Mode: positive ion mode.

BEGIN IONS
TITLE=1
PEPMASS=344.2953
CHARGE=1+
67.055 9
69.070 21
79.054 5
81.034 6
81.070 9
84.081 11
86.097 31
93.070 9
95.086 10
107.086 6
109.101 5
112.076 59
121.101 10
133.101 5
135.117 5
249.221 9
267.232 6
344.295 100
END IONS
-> Likely the lipid FA 18:4 amide of piperidine (C23H37NO, [M+H]+). Retention 13.8 min.
Fragment ions: 67.055 = C5H7+; 69.070 = C5H9+; 79.054 = C6H7+; 81.034 = C5H5O+; 81.070 = C6H9+; 84.081 = C5H10N+; 86.097 = C5H12N+; 93.070 = C7H9+; 95.086 = C7H11+; 107.086 = C8H11+; 109.101 = C8H13+; 112.076 = C6H10NO+; 121.101 = C9H13+; 133.101 = C10H13+; 135.117 = C10H15+; 249.221 = C17H29O+ (C6H9N lost); 344.295 = precursor

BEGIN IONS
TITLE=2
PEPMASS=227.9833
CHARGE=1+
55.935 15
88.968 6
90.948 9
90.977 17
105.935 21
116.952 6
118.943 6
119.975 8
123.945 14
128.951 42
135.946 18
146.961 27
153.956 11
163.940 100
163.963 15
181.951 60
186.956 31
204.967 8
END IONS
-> Likely inorganic or metal-containing ion. Retention 13.9 min.

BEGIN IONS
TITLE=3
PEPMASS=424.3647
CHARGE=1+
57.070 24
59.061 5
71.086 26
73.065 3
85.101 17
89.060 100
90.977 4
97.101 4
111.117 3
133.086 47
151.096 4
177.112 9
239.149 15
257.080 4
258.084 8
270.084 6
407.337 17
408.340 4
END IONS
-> Tentatively Laureth-5, CCCCCCCCCCCCOCCOCCOCCOCCOCCO or a related isomer (C22H46O6, [M+NH4]+). Likely class: Organooxygen compounds. Retention 13.5 min.
Chance of each structure for C22H46O6 [M+NH4]+: Laureth-5, CCCCCCCCCCCCOCCOCCOCCOCCOCCO (0.68); CCCCCC(C)CCCCCOCCOCCOCCOCCOCCO (0.07); CCCCCCCCC(C)CCOCCOCCOCCOCCOCCO (0.06); CCCCCCC(C)CCCCOCCOCCOCCOCCOCCO (0.03); other (0.16)
Fragment ions: 57.070 = C4H9+; 71.086 = C5H11+; 85.101 = C6H13+; 239.149 = C10H23O6+; 407.337 = C22H47O6+ (NH3 lost)

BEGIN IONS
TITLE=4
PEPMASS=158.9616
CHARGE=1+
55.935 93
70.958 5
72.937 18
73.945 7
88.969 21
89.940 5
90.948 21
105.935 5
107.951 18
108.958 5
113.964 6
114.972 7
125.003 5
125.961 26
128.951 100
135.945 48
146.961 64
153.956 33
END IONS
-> Likely inorganic or metal-containing ion. Retention 13.6 min.

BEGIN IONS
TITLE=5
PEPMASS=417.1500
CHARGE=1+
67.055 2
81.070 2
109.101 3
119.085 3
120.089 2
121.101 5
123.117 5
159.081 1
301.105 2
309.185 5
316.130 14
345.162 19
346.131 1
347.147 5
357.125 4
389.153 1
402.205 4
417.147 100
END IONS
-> Fragments with one fitting formula: 123.117 C9H15+, 121.101 C9H13+, 119.085 C9H11+, 109.101 C8H13+, 81.070 C6H9+, 67.055 C5H7+. Retention 13.7 min.

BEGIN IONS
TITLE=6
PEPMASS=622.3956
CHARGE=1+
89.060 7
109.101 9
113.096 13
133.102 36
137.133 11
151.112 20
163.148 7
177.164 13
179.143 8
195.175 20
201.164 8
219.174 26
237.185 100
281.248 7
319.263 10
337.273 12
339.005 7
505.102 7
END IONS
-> Tentative formulas, best first: C34H56NO9+ 0.64. Top candidate: [M+NH4]+ of C34H52O9. Assuming C34H56NO9+: peaks explained: 337.273 C21H37O3+, 319.263 C21H35O2+, 281.248 C18H33O2+, 237.185 C15H25O2+, 219.174 C15H23O+, 201.164 C15H21+, 195.175 C13H23O+, 179.143 C12H19O+, 177.164 C13H21+, 163.148 C12H19+, 151.112 C10H15O+, 137.133 C10H17+, 133.102 C10H13+, 113.096 C7H13O+, 109.101 C8H13+. Retention 13.6 min.

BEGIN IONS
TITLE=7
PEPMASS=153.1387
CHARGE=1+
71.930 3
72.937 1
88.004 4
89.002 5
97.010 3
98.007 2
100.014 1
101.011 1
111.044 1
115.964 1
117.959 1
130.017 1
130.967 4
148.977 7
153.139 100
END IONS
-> Best ion formula, uncertain: C9H17N2+. Another ion of the same compound would help confirm this. Retention 13.7 min.

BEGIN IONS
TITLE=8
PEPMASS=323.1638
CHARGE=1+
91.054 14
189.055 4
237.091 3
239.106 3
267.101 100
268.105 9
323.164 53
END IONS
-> [M+H-H2O]+ of C21H24O4; probably COc1cc(CCc2ccccc2)c(C(=O)O)c(O)c1CC=C(C)C or a near isomer. Retention 13.7 min.
Chance of each structure for C21H24O4 [M+H-H2O]+: COc1cc(CCc2ccccc2)c(C(=O)O)c(O)c1CC=C(C)C (0.24); COc1c(CC=C(C)C)c(O)cc(CCc2ccccc2)c1C(=O)O (0.04); other (0.72)
Fragment ions: 91.054 = C7H7+; 189.055 = C11H9O3+; 267.101 = C17H15O3+ (C4H8 lost); 323.164 = precursor

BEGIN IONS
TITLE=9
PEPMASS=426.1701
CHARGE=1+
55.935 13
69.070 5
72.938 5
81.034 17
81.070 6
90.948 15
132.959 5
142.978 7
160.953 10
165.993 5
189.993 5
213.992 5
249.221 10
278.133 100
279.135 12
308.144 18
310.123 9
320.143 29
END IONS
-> Probably not a sample metabolite as such: iron adduct ion, FeC17H37NO5Cl+. Retention 13.8 min.

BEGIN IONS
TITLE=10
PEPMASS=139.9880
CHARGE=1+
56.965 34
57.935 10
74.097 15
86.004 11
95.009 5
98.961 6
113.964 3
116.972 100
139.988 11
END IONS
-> Likely inorganic or metal-containing ion. Retention 13.5 min.

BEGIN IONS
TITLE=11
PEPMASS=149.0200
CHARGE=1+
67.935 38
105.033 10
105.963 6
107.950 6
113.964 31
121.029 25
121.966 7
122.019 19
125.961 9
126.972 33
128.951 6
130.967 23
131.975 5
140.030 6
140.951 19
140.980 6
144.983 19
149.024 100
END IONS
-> Likely inorganic or metal-containing ion. Retention 13.5 min.

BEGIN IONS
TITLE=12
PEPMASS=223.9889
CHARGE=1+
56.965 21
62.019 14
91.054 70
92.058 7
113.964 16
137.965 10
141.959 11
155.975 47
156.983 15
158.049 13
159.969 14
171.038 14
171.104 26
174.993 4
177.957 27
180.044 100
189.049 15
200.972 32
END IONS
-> Likely inorganic or metal-containing ion. A better scan would help confirm this. Retention 13.6 min.

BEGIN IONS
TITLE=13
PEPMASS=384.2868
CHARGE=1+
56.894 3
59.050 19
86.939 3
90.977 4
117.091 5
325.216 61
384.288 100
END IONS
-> Composition C23H39NNaO2+; not identified further. Another ion of the same compound would help confirm this. Retention 13.5 min.

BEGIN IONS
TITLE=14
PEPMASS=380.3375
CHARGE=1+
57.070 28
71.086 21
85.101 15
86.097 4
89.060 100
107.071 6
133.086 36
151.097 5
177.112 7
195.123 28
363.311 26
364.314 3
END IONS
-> [M+NH4]+ of C20H42O5; probably 3,6,9,12-Tetraoxatetracosan-1-ol, CCCCCCCCCCCCOCCOCCOCCOCCO or a near isomer. Likely class: Organooxygen compounds. Retention 13.5 min.
Chance of each structure for C20H42O5 [M+NH4]+: 3,6,9,12-Tetraoxatetracosan-1-ol, CCCCCCCCCCCCOCCOCCOCCOCCO (0.80); 2-[2-[2-[2-(5-methylundecoxy)ethoxy]ethoxy]ethoxy]ethanol, CCCCCCC(C)CCCCOCCOCCOCCOCCO (0.05); other (0.15)
Fragment ions: 57.070 = C4H9+; 71.086 = C5H11+; 85.101 = C6H13+; 107.071 = C4H11O3+; 151.097 = C6H15O4+; 195.123 = C8H19O5+; 363.311 = C20H43O5+ (NH3 lost)

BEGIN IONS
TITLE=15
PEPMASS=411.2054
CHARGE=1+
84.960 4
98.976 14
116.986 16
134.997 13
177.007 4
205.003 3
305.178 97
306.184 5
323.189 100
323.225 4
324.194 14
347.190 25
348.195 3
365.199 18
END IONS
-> Losses from the precursor: CH2O2 to 365.199, CH2O2 + H2O to 347.190. Retention 13.8 min.

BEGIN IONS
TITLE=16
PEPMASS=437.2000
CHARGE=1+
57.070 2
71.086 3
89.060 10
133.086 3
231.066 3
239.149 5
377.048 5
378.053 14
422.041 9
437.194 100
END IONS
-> Fragments with one fitting formula: 133.086 C6H13O3+, 89.060 C4H9O2+, 71.086 C5H11+, 57.070 C4H9+. Retention 13.5 min.

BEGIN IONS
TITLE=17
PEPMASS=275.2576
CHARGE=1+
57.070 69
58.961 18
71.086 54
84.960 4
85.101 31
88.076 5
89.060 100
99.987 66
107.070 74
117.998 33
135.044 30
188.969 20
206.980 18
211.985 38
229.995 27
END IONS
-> Tentatively 2-(2-dodecoxyethoxy)ethanol, CCCCCCCCCCCCOCCOCCO or a related isomer (C16H34O3, [M+H]+). Likely class: Organooxygen compounds. Retention 13.6 min.
Chance of each structure for C16H34O3 [M+H]+: 2-(2-dodecoxyethoxy)ethanol, CCCCCCCCCCCCOCCOCCO (0.66); 3-dodecoxy-2-methoxypropan-1-ol, CCCCCCCCCCCCOCC(CO)OC (0.03); other (0.31)
Fragment ions: 57.070 = C4H9+; 71.086 = C5H11+; 85.101 = C6H13+; 107.070 = C4H11O3+

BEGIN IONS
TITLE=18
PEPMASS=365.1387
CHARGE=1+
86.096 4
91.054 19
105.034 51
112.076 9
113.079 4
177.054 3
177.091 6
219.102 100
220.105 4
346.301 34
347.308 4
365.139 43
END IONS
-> Best ion formula, uncertain: C22H21O5+. Retention 13.7 min.
Fragment ions: 91.054 = C7H7+; 105.034 = C7H5O+; 177.091 = C11H13O2+; 219.102 = C13H15O3+; 365.139 = precursor

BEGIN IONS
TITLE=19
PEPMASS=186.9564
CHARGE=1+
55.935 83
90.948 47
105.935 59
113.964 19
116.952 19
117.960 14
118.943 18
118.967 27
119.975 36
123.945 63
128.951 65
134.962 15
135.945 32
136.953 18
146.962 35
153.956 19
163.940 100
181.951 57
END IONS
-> Likely inorganic or metal-containing ion. Retention 13.6 min.

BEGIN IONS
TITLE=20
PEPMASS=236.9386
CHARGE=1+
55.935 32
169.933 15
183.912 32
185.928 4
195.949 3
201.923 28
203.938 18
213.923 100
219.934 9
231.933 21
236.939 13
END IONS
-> Likely inorganic or metal-containing ion. Retention 13.8 min.

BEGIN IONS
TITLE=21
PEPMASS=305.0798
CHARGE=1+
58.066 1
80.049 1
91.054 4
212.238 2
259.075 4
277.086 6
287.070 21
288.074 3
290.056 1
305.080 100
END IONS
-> C19H13O4+; most likely C19H12O4 as [M+H]+. No structure assigned. Retention 13.5 min.
Fragment ions: 91.054 = C7H7+; 259.075 = C18H11O2+ (CH2O2 lost); 277.086 = C18H13O3+ (CO lost); 287.070 = C19H11O3+ (H2O lost); 305.080 = precursor

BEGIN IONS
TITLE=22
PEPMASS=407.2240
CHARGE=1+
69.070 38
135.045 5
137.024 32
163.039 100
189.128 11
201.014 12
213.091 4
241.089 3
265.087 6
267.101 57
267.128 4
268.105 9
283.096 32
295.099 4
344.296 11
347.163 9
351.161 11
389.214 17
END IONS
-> Losses from the precursor: H2O to 389.214, C4H8 to 351.161. Fragments with one fitting formula: 69.070 C5H9+. Retention 13.8 min.

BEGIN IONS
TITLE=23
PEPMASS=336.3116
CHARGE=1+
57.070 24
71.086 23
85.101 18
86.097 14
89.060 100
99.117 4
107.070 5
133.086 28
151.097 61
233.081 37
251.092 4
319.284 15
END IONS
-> [M+NH4]+ of C18H38O4; probably Triethylene Glycol Monododecyl Ether, CCCCCCCCCCCCOCCOCCOCCO or a near isomer. Likely class: Organooxygen compounds. Retention 13.6 min.
Chance of each structure for C18H38O4 [M+NH4]+: Triethylene Glycol Monododecyl Ether, CCCCCCCCCCCCOCCOCCOCCO (0.77); 2-[2-[2-(10-methylundecoxy)ethoxy]ethoxy]ethanol, CC(C)CCCCCCCCCOCCOCCOCCO (0.03); other (0.20)
Fragment ions: 57.070 = C4H9+; 71.086 = C5H11+; 85.101 = C6H13+; 99.117 = C7H15+; 107.070 = C4H11O3+; 151.097 = C6H15O4+; 319.284 = C18H39O4+ (NH3 lost)

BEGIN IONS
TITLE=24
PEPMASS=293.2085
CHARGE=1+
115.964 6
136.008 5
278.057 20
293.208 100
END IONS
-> Composition C16H30NaO3+; not identified further. Another ion of the same compound would help confirm this. Retention 13.5 min.

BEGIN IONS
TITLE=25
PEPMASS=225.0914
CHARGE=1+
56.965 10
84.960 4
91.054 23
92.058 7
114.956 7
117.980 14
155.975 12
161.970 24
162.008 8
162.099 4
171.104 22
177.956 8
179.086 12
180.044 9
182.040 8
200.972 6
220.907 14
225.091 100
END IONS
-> Losses from the precursor: CH2O2 to 179.086. Fragments with one fitting formula: 91.054 C7H7+. Retention 13.6 min.

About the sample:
MS platform: Q-Exactive plus
Run type: standard
Material: NIH standard mixture
Method: MS1 resolution 17K, TOP8
Dose: concentration level 1
Study: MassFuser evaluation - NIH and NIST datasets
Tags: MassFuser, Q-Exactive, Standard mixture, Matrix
